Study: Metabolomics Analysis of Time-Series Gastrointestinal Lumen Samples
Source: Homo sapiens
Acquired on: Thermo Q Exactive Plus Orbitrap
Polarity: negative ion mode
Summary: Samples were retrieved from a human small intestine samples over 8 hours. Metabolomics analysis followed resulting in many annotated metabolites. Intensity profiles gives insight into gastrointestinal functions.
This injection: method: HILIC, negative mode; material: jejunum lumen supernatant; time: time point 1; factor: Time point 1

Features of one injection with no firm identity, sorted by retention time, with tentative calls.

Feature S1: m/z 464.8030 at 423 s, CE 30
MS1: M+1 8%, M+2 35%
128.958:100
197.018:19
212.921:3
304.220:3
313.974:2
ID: Reads as inorganic or metal-containing ion. Estimated probability 0.65.

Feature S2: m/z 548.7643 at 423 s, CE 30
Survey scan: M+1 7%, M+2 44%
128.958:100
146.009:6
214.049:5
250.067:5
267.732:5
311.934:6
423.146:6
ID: Reads as inorganic or metal-containing ion. Estimated probability 0.65.

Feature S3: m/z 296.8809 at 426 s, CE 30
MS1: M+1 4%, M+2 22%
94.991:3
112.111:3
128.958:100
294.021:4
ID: Reads as inorganic or metal-containing ion. Estimated probability 0.65.

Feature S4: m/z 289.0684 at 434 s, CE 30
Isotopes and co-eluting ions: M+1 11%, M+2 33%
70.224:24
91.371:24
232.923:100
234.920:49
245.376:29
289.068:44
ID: Ion formula probably C10H13N2O8-. This ion alone may not settle the call. Much of the strong signal is not assigned to this ion.

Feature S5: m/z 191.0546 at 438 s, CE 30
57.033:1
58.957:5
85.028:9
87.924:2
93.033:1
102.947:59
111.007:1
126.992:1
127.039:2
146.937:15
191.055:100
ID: Ion formula C7H11O6-; adduct and structure open. The spectrum may be mixed.

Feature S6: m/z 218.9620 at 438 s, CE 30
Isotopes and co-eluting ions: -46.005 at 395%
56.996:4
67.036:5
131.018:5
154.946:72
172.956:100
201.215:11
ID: Mass differences fit CH2O2 to 172.956, CH2O2 + H2O to 154.946. Formula candidates: C6H4ClN2O3S- (score 0.36, explains 65%).

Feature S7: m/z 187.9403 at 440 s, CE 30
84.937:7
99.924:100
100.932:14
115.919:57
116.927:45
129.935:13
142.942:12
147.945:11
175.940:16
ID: Reads as inorganic or metal-containing ion. Estimated probability 0.80.

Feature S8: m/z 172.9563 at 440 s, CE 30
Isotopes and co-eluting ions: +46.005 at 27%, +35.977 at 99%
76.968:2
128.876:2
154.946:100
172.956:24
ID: Reads as inorganic or metal-containing ion. A better scan would help confirm this. Estimated probability 0.78.

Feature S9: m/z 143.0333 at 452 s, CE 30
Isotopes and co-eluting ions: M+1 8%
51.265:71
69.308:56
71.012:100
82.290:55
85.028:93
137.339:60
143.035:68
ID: Ion formula C6H7O4-; adduct and structure open. A better scan would help confirm this.

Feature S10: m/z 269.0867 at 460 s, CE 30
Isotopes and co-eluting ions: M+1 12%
59.012:6
71.012:4
89.023:100 [C3H5O3-]
94.063:4
199.921:7
199.939:4
ID: Ion formula probably C9H17O9-. A better scan would help confirm this. Estimated probability 0.82.

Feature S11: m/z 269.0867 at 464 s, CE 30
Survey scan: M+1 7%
59.012:7 [C2H3O2-]
59.824:4
67.183:5
89.023:100 [C3H5O3-]
95.050:5 [C6H7O-]
ID: Ion formula probably C9H17O9-. Estimated probability 0.84.

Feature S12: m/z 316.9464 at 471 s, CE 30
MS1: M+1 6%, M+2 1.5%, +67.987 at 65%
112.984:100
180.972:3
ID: Reads as salt cluster ion (C5HO6F6Na2-). Estimated probability 0.95.

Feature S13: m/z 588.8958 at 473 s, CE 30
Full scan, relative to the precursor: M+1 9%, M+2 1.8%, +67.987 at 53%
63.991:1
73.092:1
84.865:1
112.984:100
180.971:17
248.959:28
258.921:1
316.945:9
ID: Reads as inorganic or metal-containing ion. Estimated probability 0.80.

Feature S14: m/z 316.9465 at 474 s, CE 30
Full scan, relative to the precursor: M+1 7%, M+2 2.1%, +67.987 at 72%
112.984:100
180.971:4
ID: Reads as salt cluster ion (C5HO6F6Na2-). Estimated probability 0.95.

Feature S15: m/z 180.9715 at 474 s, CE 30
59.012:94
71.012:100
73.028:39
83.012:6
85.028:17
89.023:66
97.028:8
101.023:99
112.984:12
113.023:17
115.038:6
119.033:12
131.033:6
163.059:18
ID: Formula candidates: C4H6O4PS- (score 0.20, explains 67%). The spectrum may be mixed.
